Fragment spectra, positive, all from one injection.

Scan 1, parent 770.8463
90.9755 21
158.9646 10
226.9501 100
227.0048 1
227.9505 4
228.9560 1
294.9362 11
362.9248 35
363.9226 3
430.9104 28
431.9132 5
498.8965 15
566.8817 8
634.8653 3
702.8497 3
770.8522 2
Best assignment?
Probably not a sample metabolite as such: salt cluster ion, C11H7O18F6Na10+. Elutes at 1.1 min.

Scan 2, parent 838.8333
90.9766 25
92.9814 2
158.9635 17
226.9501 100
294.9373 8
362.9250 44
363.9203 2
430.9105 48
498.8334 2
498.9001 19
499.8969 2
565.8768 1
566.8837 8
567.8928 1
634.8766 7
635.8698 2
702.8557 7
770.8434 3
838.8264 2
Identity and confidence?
Probably not a sample metabolite as such: salt cluster ion, C12H8O20F6Na11+. Elutes at 1.1 min.

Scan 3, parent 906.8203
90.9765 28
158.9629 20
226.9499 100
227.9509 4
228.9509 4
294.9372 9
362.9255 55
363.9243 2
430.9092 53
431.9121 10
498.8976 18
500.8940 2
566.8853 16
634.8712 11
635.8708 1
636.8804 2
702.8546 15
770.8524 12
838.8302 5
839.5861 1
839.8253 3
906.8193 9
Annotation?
Probably not a sample metabolite as such: salt cluster ion, C13H13O26Na14+. Elutes at 1.1 min.

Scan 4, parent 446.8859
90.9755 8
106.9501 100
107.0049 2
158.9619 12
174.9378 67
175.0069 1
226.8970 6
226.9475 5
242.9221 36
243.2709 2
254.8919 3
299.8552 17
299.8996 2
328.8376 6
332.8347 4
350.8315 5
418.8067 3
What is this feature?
Reads as inorganic or metal-containing ion. Elutes at 1.1 min.

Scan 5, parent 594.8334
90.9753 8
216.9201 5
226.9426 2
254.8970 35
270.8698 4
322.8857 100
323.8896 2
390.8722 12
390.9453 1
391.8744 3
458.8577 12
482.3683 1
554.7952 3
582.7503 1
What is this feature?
Reads as inorganic or metal-containing ion. Elutes at 1.1 min.

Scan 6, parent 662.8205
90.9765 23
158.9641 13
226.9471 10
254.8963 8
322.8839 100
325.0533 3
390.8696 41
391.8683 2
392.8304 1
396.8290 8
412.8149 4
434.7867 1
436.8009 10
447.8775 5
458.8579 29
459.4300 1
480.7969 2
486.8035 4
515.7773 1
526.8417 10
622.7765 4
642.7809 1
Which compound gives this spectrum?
Reads as inorganic or metal-containing ion. Elutes at 1.1 min.

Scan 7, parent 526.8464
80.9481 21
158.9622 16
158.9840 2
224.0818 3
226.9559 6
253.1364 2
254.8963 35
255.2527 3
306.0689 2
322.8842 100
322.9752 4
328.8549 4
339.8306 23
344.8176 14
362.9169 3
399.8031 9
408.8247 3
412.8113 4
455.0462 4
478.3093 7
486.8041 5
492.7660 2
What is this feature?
Reads as inorganic or metal-containing ion. A better scan would help confirm this. Elutes at 1.1 min.

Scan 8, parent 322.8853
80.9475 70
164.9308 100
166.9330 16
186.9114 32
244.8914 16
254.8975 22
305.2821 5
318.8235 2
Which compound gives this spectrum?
Reads as inorganic or metal-containing ion. Elutes at 1.1 min.

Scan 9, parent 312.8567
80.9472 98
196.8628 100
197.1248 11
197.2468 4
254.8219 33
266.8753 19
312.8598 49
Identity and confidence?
Reads as inorganic or metal-containing ion. Elutes at 1.2 min.

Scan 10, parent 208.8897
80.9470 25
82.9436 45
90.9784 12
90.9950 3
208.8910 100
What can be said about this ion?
Reads as inorganic or metal-containing ion. Elutes at 1.2 min.

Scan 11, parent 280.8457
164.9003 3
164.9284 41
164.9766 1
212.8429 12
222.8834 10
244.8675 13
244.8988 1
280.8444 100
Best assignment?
Reads as inorganic or metal-containing ion. Elutes at 1.2 min.

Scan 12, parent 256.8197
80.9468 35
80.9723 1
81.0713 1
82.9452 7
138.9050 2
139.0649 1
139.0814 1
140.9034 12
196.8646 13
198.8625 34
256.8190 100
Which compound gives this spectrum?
Reads as inorganic or metal-containing ion. Elutes at 1.2 min.

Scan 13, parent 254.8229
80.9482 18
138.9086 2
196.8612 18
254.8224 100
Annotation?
Probably not a sample metabolite as such: salt cluster ion, Cl4Na5+. Elutes at 1.2 min.

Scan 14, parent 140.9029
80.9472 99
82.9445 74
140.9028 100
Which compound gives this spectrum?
Ion formula CHCl3Na+; adduct and structure open. Elutes at 1.2 min.

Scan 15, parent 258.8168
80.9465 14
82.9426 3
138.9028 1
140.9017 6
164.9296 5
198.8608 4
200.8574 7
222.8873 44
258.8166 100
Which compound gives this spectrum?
Reads as inorganic or metal-containing ion. Elutes at 1.2 min.

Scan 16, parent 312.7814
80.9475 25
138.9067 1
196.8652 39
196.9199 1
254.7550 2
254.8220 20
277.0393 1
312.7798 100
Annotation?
Probably not a sample metabolite as such: salt cluster ion, Cl5Na6+. Elutes at 1.3 min.

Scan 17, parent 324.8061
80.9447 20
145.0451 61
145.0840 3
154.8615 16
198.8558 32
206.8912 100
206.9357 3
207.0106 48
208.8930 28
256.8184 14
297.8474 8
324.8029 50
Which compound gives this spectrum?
Reads as inorganic or metal-containing ion. A better scan would help confirm this. Elutes at 1.3 min.

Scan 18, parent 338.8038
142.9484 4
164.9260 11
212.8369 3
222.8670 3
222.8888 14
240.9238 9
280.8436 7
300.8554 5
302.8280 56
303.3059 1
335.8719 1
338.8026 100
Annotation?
Reads as inorganic or metal-containing ion. Elutes at 1.3 min.

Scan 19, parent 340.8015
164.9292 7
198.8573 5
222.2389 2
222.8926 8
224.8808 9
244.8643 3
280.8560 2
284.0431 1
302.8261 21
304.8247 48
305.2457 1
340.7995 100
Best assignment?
Reads as inorganic or metal-containing ion. Elutes at 1.3 min.

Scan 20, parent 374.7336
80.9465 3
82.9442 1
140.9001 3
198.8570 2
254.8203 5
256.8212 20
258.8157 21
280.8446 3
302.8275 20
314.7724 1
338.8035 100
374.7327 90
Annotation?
Reads as inorganic or metal-containing ion. Elutes at 1.3 min.

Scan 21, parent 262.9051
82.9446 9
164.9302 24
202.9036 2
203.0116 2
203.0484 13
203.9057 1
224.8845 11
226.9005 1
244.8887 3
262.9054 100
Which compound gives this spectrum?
Reads as inorganic or metal-containing ion. Elutes at 1.3 min.

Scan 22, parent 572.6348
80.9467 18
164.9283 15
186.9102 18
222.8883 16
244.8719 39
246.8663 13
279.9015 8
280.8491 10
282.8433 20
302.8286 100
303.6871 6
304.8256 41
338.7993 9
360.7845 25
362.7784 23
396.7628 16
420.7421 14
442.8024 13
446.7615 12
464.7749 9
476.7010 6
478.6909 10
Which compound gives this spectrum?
Reads as inorganic or metal-containing ion. Elutes at 1.3 min.

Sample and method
Sample origin: Mus musculus
Acquired on: 6545 Q-TOF LC/MS
Material: bronchoalveolar lavage fluid
Extract: chloroform-methanol-water (1:3:1)
Latitude and longitude as deposited: 40.00 N, 83.02 W
Treatment: sham (no EV treatment)
Health: ARDS model
Data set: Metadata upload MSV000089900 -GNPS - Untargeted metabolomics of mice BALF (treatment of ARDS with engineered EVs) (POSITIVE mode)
